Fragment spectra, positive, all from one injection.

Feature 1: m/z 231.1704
strong (>30%): 86.0965 [C5H12N+]
medium (5-30%): 72.0809 [C4H10N+] 99.0442 [C5H7O2+] 151.0729 179.0704 181.0833 231.1708 [precursor]
weak (<5%): 69.0700 85.0284 87.0997 121.0285 139.0391 163.0727 195.0993
Identity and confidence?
[M+H]+ of C11H22N2O3; a weak lead is H-Ile-Val-OH, CCC(C)C(N)C(=O)NC(C(=O)O)C(C)C or something close to it. Likely class: Carboxylic acids and derivatives. (p = 0.54). Retention 41 s.
Structure candidates for C11H22N2O3 [M+H]+, most likely first: H-Ile-Val-OH, CCC(C)C(N)C(=O)NC(C(=O)O)C(C)C 0.42; Leucylvaline, CC(C)CC(N)C(=O)NC(C(=O)O)C(C)C 0.06; not listed 0.52

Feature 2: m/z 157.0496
strong (>30%): 83.0491 [C5H7O+ (C2H2O3 lost)] 93.0699 97.0648 101.0234 [C4H5O3+ (C3H4O lost)] 111.0441 [C6H7O2+ (CH2O2 lost)] 111.0805 112.0759 139.0391 [C7H7O3+ (H2O lost)] 139.0754 157.0497 [precursor]
medium (5-30%): 79.0543 [C6H7+ (CH2O4 lost)] 83.0855 95.0492 [C6H7O+ (CH2O3 lost)] 97.0285 [C5H5O2+ (C2H4O2 lost)]
Identity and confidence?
C7H9O4+; most likely C7H8O4 as [M+H]+. No structure assigned. (p = 0.81). Retention 41 s.

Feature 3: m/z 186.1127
strong (>30%): 57.0702 [C4H9+] 81.0700 [C6H9+] 85.0285 [C4H5O2+] 102.0551 [C4H8NO2+ (C5H8O lost)] 102.0915 [C5H12NO+ (C4H4O2 lost)] 121.1012
medium (5-30%): 70.0653 [C4H8N+] 85.0649 [C5H9O+] 123.0805 [C8H11O+ (CH5NO2 lost)] 126.0914 [C7H12NO+ (C2H4O2 lost)] 140.0704 [C7H10NO2+ (C2H6O lost)] 167.1067 168.0651 186.1114 [precursor]
What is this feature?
C9H16NO3+; most likely C9H15NO3 as [M+H]+. No structure assigned. (p = 0.81). Retention 42 s.
Structure candidates for C9H15NO3 [M+H]+, most likely first: CC(=O)CC(=O)NC(=O)CC(C)C (in silico) 0.07; 2-methyl-N-(3-oxobutanoyl)butanamide, CCC(C)C(=O)NC(=O)CC(C)=O 0.06; N-(3-oxobutanoyl)pentanamide, CCCCC(=O)NC(=O)CC(C)=O 0.04; not listed 0.83

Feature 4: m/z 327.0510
strong (>30%): 219.0630 [C10H12NaO4+] 327.0508 [precursor]
medium (5-30%): 121.0271 130.9772 [C2H4NaO3S+] 170.0010 183.0765 257.0447 [C9H14NaO5S+ (C3H2O2 lost)] 268.0378 [C10H13NaO5S+•] 275.0552
weak (<5%): 95.0492 [C6H7O+] 139.0392 [C7H7O3+] 179.0700 [C10H11O3+] 265.0502 [C11H14NaO4S+ (CH2O3 lost)] 285.0781
What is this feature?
C12H16NaO7S+; most likely C12H16O7S as [M+Na]+. No structure assigned. (p = 0.77). Retention 42 s.

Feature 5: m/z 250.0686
strong (>30%): 206.0789 [C9H13NNaO3+ (CO2 lost)] 250.0686 [precursor]
medium (5-30%): 97.0107 99.0442 [C5H7O2+] 141.0546 [C7H9O3+] 151.0389 [C8H7O3+ (C2H6NNaO2 lost)] 179.0704 [C10H11O3+ (H2NNaO2 lost)] 197.0806 [C10H13O4+ (NNaO lost)] 231.0685 232.0758 233.1175
weak (<5%): 57.0338 [C3H5O+] 81.0700 [C6H9+] 205.0855
Which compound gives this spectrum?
Ion formula probably C10H13NNaO5+. This ion alone may not settle the call. (p = 0.74). Retention 43 s.

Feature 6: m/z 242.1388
strong (>30%): 123.0441 [C7H7O2+] 197.0809 [C10H13O4+ (C2H7N lost)]
medium (5-30%): 75.0441 [C3H7O2+] 81.0699 [C6H9+] 95.0856 [C7H11+] 102.0914 123.1169 [C9H15+] 193.1386 196.0429 210.1130 [C11H16NO3+ (CH4O lost)] 223.0928 224.0939 224.1644 242.1384 [precursor]
Best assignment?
C12H20NO4+; most likely C12H16O4 as [M+NH4]+. No structure assigned. (p = 0.77). Retention 43 s.

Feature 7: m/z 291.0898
strong (>30%): 77.0056 [C2H5OS+] 94.0652 95.0492 [C6H7O+] 97.0285 [C5H5O2+] 139.0391 [C7H7O3+]
medium (5-30%): 79.0544 [C6H7+] 83.0492 [C5H7O+] 96.0444 99.0442 [C5H7O2+] 101.0599 [C5H9O2+] 107.0492 [C7H7O+] 121.0285 [C7H5O2+] 135.0442 [C8H7O2+] 227.0714
What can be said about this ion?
C12H19O6S+; most likely C12H18O6S as [M+H]+. No structure assigned. (p = 0.74). Retention 44 s.

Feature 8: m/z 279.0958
strong (>30%): 279.0952 [precursor]
medium (5-30%): 67.0544 [C5H7+] 81.0700 [C6H9+] 95.0856 [C7H11+] 97.0285 [C5H5O2+] 109.1013 [C8H13+] 123.1168 [C9H15+] 139.0391 [C7H7O3+] 149.0234 [C8H5O3+] 237.0734 [C10H14NaO5+ (CH2N2 lost)] 239.0892 [C10H16NaO5+ (CN2 lost)] 257.0445 261.0750 275.0547
Identity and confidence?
Ion formula probably C11H16N2NaO5+. This ion alone may not settle the call. (p = 0.73). Retention 44 s.

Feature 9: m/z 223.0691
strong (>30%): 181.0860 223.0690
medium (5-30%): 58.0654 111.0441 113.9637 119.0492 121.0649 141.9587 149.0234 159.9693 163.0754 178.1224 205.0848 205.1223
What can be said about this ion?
Ion formula C8H12N2NaO4+; adduct and structure open. This ion alone may not settle the call. Retention 44 s.

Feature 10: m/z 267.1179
strong (>30%): 205.0811 [C6H10N6NaO+ (C2H6O2 lost)]
medium (5-30%): 136.0619 [C5H6N5+] 173.0548 237.1072 [C7H14N6NaO2+ (CH2O lost)] 267.1184 [precursor]
weak (<5%): 81.0700 95.0855 113.0595 121.0285 123.0440 139.0383 175.0703 206.0840 235.0572
What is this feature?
C8H16N6NaO3+; most likely C8H16N6O3 as [M+Na]+. No structure assigned. (p = 0.78). Retention 45 s.
Structure candidates for C8H16N6O3 [M+Na]+, most likely first: COCN(COC)c1nc(N)nc(NCO)n1 0.47; COCNc1nc(NCO)nc(NCOC)n1 0.10; COCNc1nc(N)nc(N(CO)COC)n1 0.05; not listed 0.38

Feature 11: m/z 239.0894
strong (>30%): 179.0703 [C10H11O3+ (H5NaO2 lost)] 198.1126 239.0891 [precursor]
medium (5-30%): 55.0546 [C4H7+] 89.0597 [C4H9O2+] 97.0285 [C5H5O2+] 100.0757 109.0285 [C6H5O2+] 133.0650 [C9H9O+] 137.0235 [C7H5O3+] 153.0910 [C9H13O2+ (CH3NaO3 lost)] 161.0598 [C10H9O2+ (H7NaO3 lost)]
weak (<5%): 95.0492 [C6H7O+] 142.0500
Best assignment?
C10H16NaO5+; most likely C10H16O5 as [M+Na]+. No structure assigned. This ion alone may not settle the call. (p = 0.78). Retention 46 s.

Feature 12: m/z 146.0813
strong (>30%): 72.0809 [C4H10N+ (C2H2O3 lost)] 99.0442 [C5H7O2+ (CH5NO lost)] 100.0758 [C5H10NO+ (CH2O2 lost)] 118.0652
medium (5-30%): 55.0546 [C4H7+ (C2H5NO3 lost)] 71.0493 [C4H7O+ (C2H5NO2 lost)] 86.0965 91.0543 100.0474 100.1122 117.0700 122.0194 127.0391 128.0502
Which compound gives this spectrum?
C6H12NO3+; most likely C6H11NO3 as [M+H]+. No structure assigned. (p = 0.80). Retention 47 s.

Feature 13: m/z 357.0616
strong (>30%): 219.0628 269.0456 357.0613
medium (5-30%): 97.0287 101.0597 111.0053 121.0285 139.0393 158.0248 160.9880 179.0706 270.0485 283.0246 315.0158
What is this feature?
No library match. No confident formula. Mass differences fit C3H6 to 315.0158. By mass alone: 139.0393 C7H7O3+, 101.0597 C5H9O2+, 97.0287 C5H5O2+. Retention 47 s.

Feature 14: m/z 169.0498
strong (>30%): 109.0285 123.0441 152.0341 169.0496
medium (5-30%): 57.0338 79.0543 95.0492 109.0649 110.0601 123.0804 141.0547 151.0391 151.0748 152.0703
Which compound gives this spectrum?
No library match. No confident formula. Mass differences fit H2O to 151.0391, CO to 141.0547, CH2O2 to 123.0441, C2H4O2 to 109.0285. By mass alone: 141.0547 C7H9O3+, 123.0441 C7H7O2+, 109.0649 C7H9O+, 109.0285 C6H5O2+, 95.0492 C6H7O+, 79.0543 C6H7+, 57.0338 C3H5O+. Retention 48 s.

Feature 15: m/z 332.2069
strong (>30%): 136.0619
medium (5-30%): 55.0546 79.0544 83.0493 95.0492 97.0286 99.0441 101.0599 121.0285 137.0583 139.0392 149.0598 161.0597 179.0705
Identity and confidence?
Ion formula probably C16H30NO6+. A better scan would help confirm this. Retention 49 s.

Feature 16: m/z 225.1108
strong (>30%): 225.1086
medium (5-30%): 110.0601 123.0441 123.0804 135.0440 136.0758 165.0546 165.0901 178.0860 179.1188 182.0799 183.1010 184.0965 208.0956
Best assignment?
C10H18NaO4+; most likely C10H18O4 as [M+Na]+. No structure assigned. Retention 49 s.

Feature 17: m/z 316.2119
strong (>30%): 216.1232 [C10H18NO4+] 316.2118 [precursor]
medium (5-30%): 102.0914 [C5H12NO+] 123.1169 [C9H15+] 159.0652 [C7H11O4+] 176.0919 [C7H14NO4+]
weak (<5%): 81.0699 84.0808 85.0648 [C5H9O+] 99.0441 115.0390 [C5H7O3+] 122.0838 217.1265 259.1079
Best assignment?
[M+H]+ of C16H29NO5; best candidate, uncertain: COC(=O)CCC(=O)OCCN1C(C)(C)CC(O)CC1(C)C. (p = 0.64). Retention 51 s.
Structure candidates for C16H29NO5 [M+H]+, most likely first: COC(=O)CCC(=O)OCCN1C(C)(C)CC(O)CC1(C)C 0.64; C=C(CC(=O)OC)OOCCN1C(C)(C)CC(O)CC1(C)C 0.06; COC(=O)CCC(=O)OCCN1C(C)(C)CCC(O)C1(C)C 0.03; not listed 0.27

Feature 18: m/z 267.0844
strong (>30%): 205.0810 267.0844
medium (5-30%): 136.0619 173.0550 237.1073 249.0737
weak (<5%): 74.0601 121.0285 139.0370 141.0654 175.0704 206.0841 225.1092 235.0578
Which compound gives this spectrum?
C11H16NaO6+; most likely C11H16O6 as [M+Na]+. No structure assigned. Much of the strong signal is not assigned to this ion. Retention 51 s.

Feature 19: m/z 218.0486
strong (>30%): 95.0493 [C6H7O+] 101.0599 [C5H9O2+] 104.0530 [C4H10NS+] 121.0649 [C8H9O+ (H3NO3S lost)] 132.0479 [C5H10NOS+ (C3H2O3 lost)] 137.0599 [C8H9O2+ (H3NO2S lost)] 156.0654 [C7H10NO3+ (CH2OS lost)] 181.0862 190.0535 [C7H12NO3S+ (CO lost)]
medium (5-30%): 83.0492 [C5H7O+] 85.0285 [C4H5O2+] 87.0264 [C4H7S+] 99.0442 [C5H7O2+] 200.0379 [C8H10NO3S+ (H2O lost)]
Annotation?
C8H12NO4S+; most likely C8H11NO4S as [M+H]+. No structure assigned. (p = 0.72). Retention 52 s.

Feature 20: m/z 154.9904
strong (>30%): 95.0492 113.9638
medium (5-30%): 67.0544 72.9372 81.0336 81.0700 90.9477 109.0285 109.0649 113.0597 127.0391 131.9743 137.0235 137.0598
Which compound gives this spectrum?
Reads as iron adduct ion (FeC4H7N2O+). A better scan would help confirm this. (p = 0.91). Retention 53 s.

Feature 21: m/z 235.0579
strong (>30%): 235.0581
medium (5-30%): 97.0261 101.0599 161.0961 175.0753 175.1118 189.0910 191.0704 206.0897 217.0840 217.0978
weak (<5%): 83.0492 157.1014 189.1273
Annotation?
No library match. No confident formula. By mass alone: 101.0599 C5H9O2+, 83.0492 C5H7O+. Retention 54 s.

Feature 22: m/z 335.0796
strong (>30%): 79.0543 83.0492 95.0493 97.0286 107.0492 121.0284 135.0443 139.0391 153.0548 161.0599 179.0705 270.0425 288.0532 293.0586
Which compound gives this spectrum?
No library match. Formula candidates: C16H16ClN2O4+ 0.11. By mass alone: 153.0548 C8H9O3+, 139.0391 C7H7O3+, 107.0492 C7H7O+, 97.0286 C5H5O2+, 95.0493 C6H7O+, 83.0492 C5H7O+, 79.0543 C6H7+. Retention 55 s.

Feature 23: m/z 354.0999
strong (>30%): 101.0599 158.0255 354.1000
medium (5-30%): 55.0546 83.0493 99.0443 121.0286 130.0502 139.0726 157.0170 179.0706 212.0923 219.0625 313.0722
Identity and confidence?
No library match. No confident formula. By mass alone: 130.0502 C5H8NO3+, 101.0599 C5H9O2+, 99.0443 C5H7O2+, 83.0493 C5H7O+, 55.0546 C4H7+. Retention 55 s.

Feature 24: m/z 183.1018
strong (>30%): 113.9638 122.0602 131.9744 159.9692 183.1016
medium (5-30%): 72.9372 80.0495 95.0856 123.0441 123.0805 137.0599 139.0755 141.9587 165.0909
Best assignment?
C10H15O3+; most likely C10H14O3 as [M+H]+. No structure assigned. Much of the strong signal is not assigned to this ion. Retention 56 s.

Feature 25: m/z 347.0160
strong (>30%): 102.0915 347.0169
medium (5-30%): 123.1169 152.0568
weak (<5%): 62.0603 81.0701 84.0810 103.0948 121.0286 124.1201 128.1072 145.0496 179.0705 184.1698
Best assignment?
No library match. No confident formula. By mass alone: 123.1169 C9H15+, 102.0915 C5H12NO+, 81.0701 C6H9+, 62.0603 C2H8NO+. Retention 56 s.

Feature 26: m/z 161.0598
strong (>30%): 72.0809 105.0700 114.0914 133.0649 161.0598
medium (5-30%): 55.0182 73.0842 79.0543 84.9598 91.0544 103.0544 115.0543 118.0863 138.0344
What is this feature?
Ion formula C10H9O2+; adduct and structure open. Possibly formed in the source. Retention 57 s.

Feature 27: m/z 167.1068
strong (>30%): 84.9598 107.0856 [C8H11+ (C2H4O2 lost)] 125.0598 [C7H9O2+ (C3H6 lost)] 167.1065 [precursor]
medium (5-30%): 56.9651 79.0543 [C6H7+ (C4H8O2 lost)] 93.0700 [C7H9+ (C3H6O2 lost)] 102.9703 120.9809 121.0649 [C8H9O+ (C2H6O lost)] 121.1013 [C9H13+ (CH2O2 lost)] 143.9969 149.0601 149.0962 [C10H13O+ (H2O lost)]
Identity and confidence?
Ion formula C10H15O2+; adduct and structure open. (p = 1.00). Retention 58 s.

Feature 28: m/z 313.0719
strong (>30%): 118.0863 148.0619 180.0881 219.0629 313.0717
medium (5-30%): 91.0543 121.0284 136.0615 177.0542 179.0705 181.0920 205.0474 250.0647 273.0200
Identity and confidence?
Ion formula probably C12H18NaO6S+. Retention 58 s.

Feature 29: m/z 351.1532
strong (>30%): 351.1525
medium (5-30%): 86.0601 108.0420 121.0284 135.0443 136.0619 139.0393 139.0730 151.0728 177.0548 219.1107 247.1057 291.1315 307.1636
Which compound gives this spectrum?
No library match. No confident formula. Mass differences fit CO2 to 307.1636, C2H4O2 to 291.1315, C5H8O4 to 219.1107. By mass alone: 139.0393 C7H7O3+, 136.0619 C5H6N5+, 86.0601 C4H8NO+. Retention 58 s.

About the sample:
Source: Alternaria
Mass spectrometer: Q Exactive
Study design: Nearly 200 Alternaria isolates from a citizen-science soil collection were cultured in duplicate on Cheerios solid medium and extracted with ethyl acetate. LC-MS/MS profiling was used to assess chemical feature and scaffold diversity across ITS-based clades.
Time: 3 weeks
Material: fungal culture extract
Method: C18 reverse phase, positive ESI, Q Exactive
Extract: ethyl acetate
Study: Chemical and Genetic Fungal Diversity
MassIVE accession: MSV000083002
